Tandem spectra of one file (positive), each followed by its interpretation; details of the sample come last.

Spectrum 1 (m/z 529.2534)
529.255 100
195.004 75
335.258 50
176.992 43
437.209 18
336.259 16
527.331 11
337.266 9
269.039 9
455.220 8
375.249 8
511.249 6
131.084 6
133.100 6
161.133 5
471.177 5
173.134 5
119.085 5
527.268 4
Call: Tentatively the lipid LPG 18:3 (C24H43O9P, [M+Na]+). (p = 0.52). Elutes at 393 s.
Peak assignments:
529.255 C24H43NaO9P+ precursor
471.177 C20H33NaO9P+ (loss of C4H10)
455.220 C23H36O7P+ (loss of CH7NaO2)
437.209 C23H34O6P+ (loss of CH9NaO3)
335.258 C21H35O3+
195.004 C3H9NaO6P+
176.992 C3H7NaO5P+
161.133 C12H17+
119.085 C9H11+

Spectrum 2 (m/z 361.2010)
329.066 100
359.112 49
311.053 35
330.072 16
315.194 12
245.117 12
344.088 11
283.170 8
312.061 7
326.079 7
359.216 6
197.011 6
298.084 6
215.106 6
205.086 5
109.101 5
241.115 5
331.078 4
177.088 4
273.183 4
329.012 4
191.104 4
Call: The ion is C21H29O5+. This scan alone may not settle the call. Much of the strong signal is not assigned to this ion. Elutes at 394 s.

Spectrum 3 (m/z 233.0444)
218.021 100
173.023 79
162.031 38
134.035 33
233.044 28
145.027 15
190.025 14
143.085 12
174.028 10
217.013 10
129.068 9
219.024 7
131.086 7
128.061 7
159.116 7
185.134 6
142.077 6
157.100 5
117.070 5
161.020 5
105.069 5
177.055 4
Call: Tentative composition C12H9O5+. The call may need more than this one scan. (p = 0.83). Elutes at 395 s.
Peak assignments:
233.044 C12H9O5+ precursor
218.021 C11H6O5+•
177.055 C10H9O3+ (loss of C2O2)
162.031 C9H6O3+•
145.027 C9H5O2+ (loss of C3H4O3)
134.035 C8H6O2+•
117.070 C9H9+

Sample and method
Source given for the study: food metagenome
MS platform: maXis
Preparation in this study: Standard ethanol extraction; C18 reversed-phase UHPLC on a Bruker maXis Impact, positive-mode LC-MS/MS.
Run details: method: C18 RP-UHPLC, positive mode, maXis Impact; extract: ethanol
Project: GFOP - Food - Plate10 complex condiments
